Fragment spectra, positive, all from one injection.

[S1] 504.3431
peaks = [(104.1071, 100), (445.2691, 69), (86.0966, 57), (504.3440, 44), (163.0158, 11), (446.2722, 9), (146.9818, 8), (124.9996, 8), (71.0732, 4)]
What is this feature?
A weak lead: LPC O-16:0, C24H52NO6P, [M+Na]+. Retention 383 s.
Assigned peaks: 86.0966 C5H12N+ | 104.1071 C5H14NO+ | 146.9818 C2H5NaO4P+ | 445.2691 C21H43NaO6P+ (loss of C3H9N) | 504.3440 precursor

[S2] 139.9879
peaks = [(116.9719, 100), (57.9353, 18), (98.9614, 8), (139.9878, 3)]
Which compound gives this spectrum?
Likely inorganic or metal-containing ion. This scan alone may not settle the call. Retention 383 s.

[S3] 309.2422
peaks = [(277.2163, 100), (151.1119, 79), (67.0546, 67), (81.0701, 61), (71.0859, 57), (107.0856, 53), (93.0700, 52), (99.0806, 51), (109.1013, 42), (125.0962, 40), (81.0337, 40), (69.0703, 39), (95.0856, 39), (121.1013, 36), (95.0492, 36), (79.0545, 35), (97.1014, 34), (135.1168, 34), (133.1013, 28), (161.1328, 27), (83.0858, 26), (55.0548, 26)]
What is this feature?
Losses from the precursor: CH4O to 277.2163. Low-mass fragments fit 161.1328 C12H17+, 151.1119 C10H15O+, 135.1168 C10H15+, 133.1013 C10H13+, 125.0962 C8H13O+, 121.1013 C9H13+, 109.1013 C8H13+, 107.0856 C8H11+, 99.0806 C6H11O+, 97.1014 C7H13+, 95.0856 C7H11+, 95.0492 C6H7O+, 93.0700 C7H9+, 83.0858 C6H11+, 81.0701 C6H9+, 81.0337 C5H5O+, 79.0545 C6H7+, 71.0859 C5H11+, 69.0703 C5H9+, 67.0546 C5H7+, 55.0548 C4H7+. Retention 383 s.

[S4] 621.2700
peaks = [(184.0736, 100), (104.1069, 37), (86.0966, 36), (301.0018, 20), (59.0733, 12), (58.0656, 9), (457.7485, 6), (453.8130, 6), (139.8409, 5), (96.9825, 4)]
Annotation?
Low-mass fragments fit 104.1069 C5H14NO+, 86.0966 C5H12N+, 58.0656 C3H8N+. Possible markers: 104.1069 (choline). Retention 384 s.

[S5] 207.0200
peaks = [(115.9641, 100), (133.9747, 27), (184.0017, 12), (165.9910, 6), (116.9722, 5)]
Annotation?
Likely inorganic or metal-containing ion. This scan alone may not settle the call. Retention 386 s.

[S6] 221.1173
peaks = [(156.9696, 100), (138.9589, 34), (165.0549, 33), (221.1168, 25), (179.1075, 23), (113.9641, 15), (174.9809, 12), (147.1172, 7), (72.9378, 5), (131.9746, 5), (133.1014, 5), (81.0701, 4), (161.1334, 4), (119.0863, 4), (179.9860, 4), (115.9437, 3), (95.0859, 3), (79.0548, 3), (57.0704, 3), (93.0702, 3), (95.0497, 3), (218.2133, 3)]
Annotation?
Ion formula C13H17O3+; adduct and structure open. Some main peaks are unassigned, so the spectrum may be mixed. Retention 387 s.

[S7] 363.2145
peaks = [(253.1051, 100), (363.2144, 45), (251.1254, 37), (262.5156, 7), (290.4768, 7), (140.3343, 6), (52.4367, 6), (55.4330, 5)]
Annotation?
Ion formula probably C19H32NaO5+. Retention 387 s.
Assigned peaks: 251.1254 C12H20NaO4+ | 253.1051 C11H18NaO5+ | 363.2144 precursor

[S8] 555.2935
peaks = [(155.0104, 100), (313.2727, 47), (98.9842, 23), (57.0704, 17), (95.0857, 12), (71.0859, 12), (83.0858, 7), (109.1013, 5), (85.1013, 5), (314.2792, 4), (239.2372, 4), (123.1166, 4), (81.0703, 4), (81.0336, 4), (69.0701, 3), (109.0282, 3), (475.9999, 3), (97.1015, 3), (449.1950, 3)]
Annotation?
Likely the lipid LPI 16:0 (C25H49O12P, [M+H-H2O]+). Retention 387 s.
Assigned peaks: 57.0704 C4H9+ | 71.0859 C5H11+ | 83.0858 C6H11+ | 85.1013 C6H13+ | 95.0857 C7H11+ | 98.9842 H4O4P+ | 109.1013 C8H13+ | 155.0104 C3H8O5P+ | 313.2727 C19H37O3+

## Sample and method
Species: Mus musculus
Instrument: Q Exactive
Method: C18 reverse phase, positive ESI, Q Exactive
Sex: female
Extract: methanol-water (1:1)
Material: uterus
Project: ABX 3D Mouse Plates 17-21
